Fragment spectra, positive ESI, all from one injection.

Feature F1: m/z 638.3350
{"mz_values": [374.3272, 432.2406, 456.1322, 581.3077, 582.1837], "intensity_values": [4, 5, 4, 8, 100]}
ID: Tentative composition C33H54NO7P2+. Another ion of the same compound would help confirm this. Some main peaks are unassigned, so the spectrum may be mixed. Observed at 2239 s.

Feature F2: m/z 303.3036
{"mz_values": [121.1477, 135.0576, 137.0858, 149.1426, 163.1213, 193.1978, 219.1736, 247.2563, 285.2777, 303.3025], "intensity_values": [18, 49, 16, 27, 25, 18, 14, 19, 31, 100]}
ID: Composition C22H39+; not identified further. This scan alone may not settle the call. Some main peaks are unassigned, so the spectrum may be mixed. Observed at 2212 s.

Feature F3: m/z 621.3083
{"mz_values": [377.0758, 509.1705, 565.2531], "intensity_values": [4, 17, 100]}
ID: Composition C33H51O7P2+; not identified further. This scan alone may not settle the call. Observed at 2294 s.

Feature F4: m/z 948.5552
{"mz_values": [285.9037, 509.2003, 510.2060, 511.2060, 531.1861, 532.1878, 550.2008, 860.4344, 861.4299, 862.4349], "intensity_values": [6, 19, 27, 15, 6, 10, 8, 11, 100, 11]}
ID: Tentative composition C51H83NO13P+. Another ion of the same compound would help confirm this. Some main peaks are unassigned, so the spectrum may be mixed. Observed at 2243 s.

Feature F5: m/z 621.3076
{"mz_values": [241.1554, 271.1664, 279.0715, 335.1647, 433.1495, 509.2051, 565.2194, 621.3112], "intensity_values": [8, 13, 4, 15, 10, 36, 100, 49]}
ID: Composition C33H51O7P2+; not identified further. This scan alone may not settle the call. Some main peaks are unassigned, so the spectrum may be mixed. Observed at 2165 s.

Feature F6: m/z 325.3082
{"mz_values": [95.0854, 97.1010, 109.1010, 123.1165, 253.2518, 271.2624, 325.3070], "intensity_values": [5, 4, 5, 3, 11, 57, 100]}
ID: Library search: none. Tentative formulas, best first: C21H41O2+ (96% of fragment height). Top candidate: [M+H]+ of C21H40O2. If C21H41O2+: peaks explained: 271.2624 C17H35O2+, 253.2518 C17H33O+, 123.1165 C9H15+, 109.1010 C8H13+, 97.1010 C7H13+, 95.0854 C7H11+. Observed at 2105 s.

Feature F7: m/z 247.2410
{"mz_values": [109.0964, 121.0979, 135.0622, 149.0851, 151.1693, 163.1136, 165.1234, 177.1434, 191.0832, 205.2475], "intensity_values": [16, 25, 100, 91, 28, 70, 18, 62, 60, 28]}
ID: Composition C18H31+; not identified further. This scan alone may not settle the call. Some main peaks are unassigned, so the spectrum may be mixed. Observed at 2181 s.

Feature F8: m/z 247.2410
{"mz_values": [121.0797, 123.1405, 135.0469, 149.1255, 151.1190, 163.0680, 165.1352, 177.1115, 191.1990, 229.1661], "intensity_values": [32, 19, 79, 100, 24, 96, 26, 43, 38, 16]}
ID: Composition C18H31+; not identified further. This scan alone may not settle the call. Some main peaks are unassigned, so the spectrum may be mixed. Observed at 2242 s.

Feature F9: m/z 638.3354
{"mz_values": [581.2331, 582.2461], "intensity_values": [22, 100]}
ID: Tentative composition C33H54NO7P2+. Another ion of the same compound would help confirm this. Some main peaks are unassigned, so the spectrum may be mixed. Observed at 2115 s.

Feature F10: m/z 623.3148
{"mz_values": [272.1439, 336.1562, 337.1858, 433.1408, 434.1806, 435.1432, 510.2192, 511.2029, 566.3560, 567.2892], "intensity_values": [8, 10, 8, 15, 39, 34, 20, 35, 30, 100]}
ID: Tentative composition C33H51O7P2+. The selected precursor is its M+2 isotope peak. Observed at 2119 s.

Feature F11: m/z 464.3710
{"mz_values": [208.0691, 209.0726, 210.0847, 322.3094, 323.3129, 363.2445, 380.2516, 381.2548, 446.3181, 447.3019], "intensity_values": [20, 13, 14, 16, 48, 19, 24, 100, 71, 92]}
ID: Composition C28H50NO4+; not identified further. This scan alone may not settle the call. Some main peaks are unassigned, so the spectrum may be mixed. Observed at 2170 s.

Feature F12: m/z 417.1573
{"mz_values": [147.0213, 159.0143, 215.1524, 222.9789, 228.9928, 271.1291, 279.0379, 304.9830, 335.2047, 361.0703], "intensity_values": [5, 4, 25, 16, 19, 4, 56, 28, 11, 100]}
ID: Tentative composition C19H31O6P2+. This scan alone may not settle the call. Some main peaks are unassigned, so the spectrum may be mixed. Observed at 2167 s.

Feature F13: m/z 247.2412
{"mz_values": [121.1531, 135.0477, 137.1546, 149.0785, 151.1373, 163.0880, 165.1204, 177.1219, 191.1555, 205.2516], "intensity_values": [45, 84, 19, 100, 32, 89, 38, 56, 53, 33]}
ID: Composition C18H31+; not identified further. This scan alone may not settle the call. Some main peaks are unassigned, so the spectrum may be mixed. Observed at 2094 s.

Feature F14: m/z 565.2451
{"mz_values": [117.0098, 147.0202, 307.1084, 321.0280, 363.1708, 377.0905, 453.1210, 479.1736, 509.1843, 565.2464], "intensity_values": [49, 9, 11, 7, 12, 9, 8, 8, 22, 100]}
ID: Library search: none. Tentative formulas, best first: C29H43O7P2+ (100% of fragment height). Neutral losses: C4H8 to 509.1843. Observed at 2289 s.

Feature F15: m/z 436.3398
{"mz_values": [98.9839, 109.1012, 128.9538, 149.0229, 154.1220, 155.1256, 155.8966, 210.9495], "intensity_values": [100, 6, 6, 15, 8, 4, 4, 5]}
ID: Tentative composition C26H46NO4+. This scan alone may not settle the call. Some main peaks are unassigned, so the spectrum may be mixed. Observed at 2161 s.

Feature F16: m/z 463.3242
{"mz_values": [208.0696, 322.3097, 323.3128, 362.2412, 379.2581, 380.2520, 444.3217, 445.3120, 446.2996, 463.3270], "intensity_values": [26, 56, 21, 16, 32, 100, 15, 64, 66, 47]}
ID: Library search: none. Tentative formulas, best first: C23H44N4NaO4+ (93% of fragment height). Neutral losses: NH3 to 446.2996. Observed at 2181 s.

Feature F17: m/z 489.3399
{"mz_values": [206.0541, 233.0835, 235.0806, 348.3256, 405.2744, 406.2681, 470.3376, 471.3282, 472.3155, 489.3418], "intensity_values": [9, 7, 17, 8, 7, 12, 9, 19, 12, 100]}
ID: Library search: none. Tentative formulas, best first: C25H46N4NaO4+ (94% of fragment height). Neutral losses: NH3 to 472.3155. Observed at 2266 s.

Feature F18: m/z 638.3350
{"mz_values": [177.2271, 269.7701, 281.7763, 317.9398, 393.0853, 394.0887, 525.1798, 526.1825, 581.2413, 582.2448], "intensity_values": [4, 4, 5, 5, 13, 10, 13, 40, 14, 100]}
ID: Tentative composition C33H54NO7P2+. Another ion of the same compound would help confirm this. Some main peaks are unassigned, so the spectrum may be mixed. Observed at 2303 s.

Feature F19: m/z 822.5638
{"mz_values": [184.0565, 682.6364, 725.6096, 763.5692, 764.4663, 779.4862, 780.5247, 805.5336], "intensity_values": [5, 12, 8, 6, 5, 4, 5, 100], "ion": ["", "", "", "", "", "", "", "C46H78O9P+"]}
ID: Tentative composition C46H81NO9P+. Class: Glycerophospholipids. This scan alone may not settle the call. Observed at 2035 s.

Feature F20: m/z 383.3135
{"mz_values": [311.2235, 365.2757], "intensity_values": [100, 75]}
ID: Composition C23H43O4+; not identified further. This scan alone may not settle the call. Observed at 2065 s.

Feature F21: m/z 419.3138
{"mz_values": [128.9528, 149.0228, 167.0337, 336.2229, 402.2740], "intensity_values": [5, 100, 7, 5, 6], "ion": ["", "C8H5O3+", "C8H7O4+", "", ""]}
ID: C26H43O4+; most likely C26H42O4 as [M+H]+. No structure assigned. Class: Benzene and substituted derivatives. Observed at 2159 s.
Structure candidates for C26H42O4 [M+H]+, most likely first: Diisononyl phthalate, CC(C)CCCCCCOC(=O)c1ccccc1C(=O)OCCCCCCC(C)C, p=0.13 | Dinonyl phthalate, CCCCCCCCCOC(=O)c1ccccc1C(=O)OCCCCCCCCC, p=0.07 | Octyl decyl phthalate, CCCCCCCCCCOC(=O)c1ccccc1C(=O)OCCCCCCCC, p=0.07 | bis(2-ethylheptyl) benzene-1,2-dicarboxylate, CCCCCC(CC)COC(=O)c1ccccc1C(=O)OCC(CC)CCCCC, p=0.03 | something else, p=0.70

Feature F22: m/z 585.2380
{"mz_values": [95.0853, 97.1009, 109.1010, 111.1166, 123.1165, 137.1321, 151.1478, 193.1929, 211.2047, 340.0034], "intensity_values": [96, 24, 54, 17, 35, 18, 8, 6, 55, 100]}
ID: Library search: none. Tentative formulas, best first: C26H41N4O7S2+ (87% of fragment height). Fragments with one fitting formula: 151.1478 C11H19+, 137.1321 C10H17+, 123.1165 C9H15+, 111.1166 C8H15+, 109.1010 C8H13+, 97.1009 C7H13+, 95.0853 C7H11+. Observed at 2281 s.

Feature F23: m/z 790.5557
{"mz_values": [129.0689, 164.0075, 184.0728, 185.0758, 188.9811, 488.9244, 631.4697], "intensity_values": [5, 11, 100, 7, 4, 4, 14], "ion": ["C10H9+", "", "C5H15NO4P+", "", "", "", "C35H68O7P+"]}
ID: Likely the lipid PC 34:2;O2 (C42H80NO10P, [M+H]+). Observed at 2291 s.

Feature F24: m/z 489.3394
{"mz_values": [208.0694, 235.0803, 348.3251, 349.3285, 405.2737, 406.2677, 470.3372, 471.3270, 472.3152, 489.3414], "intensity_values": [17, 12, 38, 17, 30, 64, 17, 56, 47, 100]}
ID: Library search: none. No formula scored well. Neutral losses: NH3 to 472.3152. Observed at 2055 s.

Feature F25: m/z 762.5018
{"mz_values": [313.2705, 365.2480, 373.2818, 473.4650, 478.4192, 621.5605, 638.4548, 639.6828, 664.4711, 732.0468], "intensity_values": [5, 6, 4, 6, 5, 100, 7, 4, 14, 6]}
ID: Composition C43H73NO8P+; not identified further. This scan alone may not settle the call. Some main peaks are unassigned, so the spectrum may be mixed. Observed at 2144 s.

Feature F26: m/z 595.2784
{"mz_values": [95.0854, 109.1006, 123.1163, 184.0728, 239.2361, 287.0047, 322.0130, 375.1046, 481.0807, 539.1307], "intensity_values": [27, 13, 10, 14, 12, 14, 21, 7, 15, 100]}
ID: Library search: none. No formula scored well. Fragments with one fitting formula: 123.1163 C9H15+, 109.1006 C8H13+, 95.0854 C7H11+. Observed at 2174 s.

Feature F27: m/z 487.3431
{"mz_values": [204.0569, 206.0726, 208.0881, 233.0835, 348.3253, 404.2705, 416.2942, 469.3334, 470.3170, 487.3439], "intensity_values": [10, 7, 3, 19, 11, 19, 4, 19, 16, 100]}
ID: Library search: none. Tentative formulas, best first: C30H48ClN2O+ (100% of fragment height). Top candidate: [M+H]+ of C30H47ClN2O. If C30H48ClN2O+: assigned ions: 470.3170 C30H45ClNO+, 469.3334 C30H46ClN2+, 404.2705 C25H39ClNO+, 348.3253 C23H42NO+, 233.0835 C13H14ClN2+, 208.0881 C12H15ClN+, 206.0726 C12H13ClN+, 204.0569 C12H11ClN+. Neutral losses: NH3 to 470.3170, H2O to 469.3334. Observed at 2255 s.

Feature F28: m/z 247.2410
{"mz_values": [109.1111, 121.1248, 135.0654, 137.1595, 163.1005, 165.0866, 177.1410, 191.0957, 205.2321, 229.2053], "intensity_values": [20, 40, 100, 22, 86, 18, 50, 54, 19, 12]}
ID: Composition C18H31+; not identified further. This scan alone may not settle the call. Some main peaks are unassigned, so the spectrum may be mixed. Observed at 2308 s.

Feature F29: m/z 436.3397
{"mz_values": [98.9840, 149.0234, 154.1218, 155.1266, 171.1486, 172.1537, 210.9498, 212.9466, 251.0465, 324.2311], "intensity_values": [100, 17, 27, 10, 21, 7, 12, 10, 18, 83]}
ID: Tentative composition C26H46NO4+. This scan alone may not settle the call. Observed at 2286 s.

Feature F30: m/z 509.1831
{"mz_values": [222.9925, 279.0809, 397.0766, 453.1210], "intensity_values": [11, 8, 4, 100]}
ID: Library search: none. Tentative formulas, best first: C26H29N4O5S+ (100% of fragment height). Neutral losses: C4H8 to 453.1210. Observed at 2128 s.

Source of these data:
Sample origin: Mus musculus
Mass spectrometer: LTQ Orbitrap Velos
Study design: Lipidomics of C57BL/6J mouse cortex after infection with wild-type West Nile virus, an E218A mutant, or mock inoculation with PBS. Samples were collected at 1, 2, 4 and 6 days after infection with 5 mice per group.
Material: brain cortex
Strain: C57BL/6J
Treatment: West Nile virus E218A mutant
Method: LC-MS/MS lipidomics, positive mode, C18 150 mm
Time: 1 days
Extract: MPLEx chloroform/methanol, lipid phase
Study: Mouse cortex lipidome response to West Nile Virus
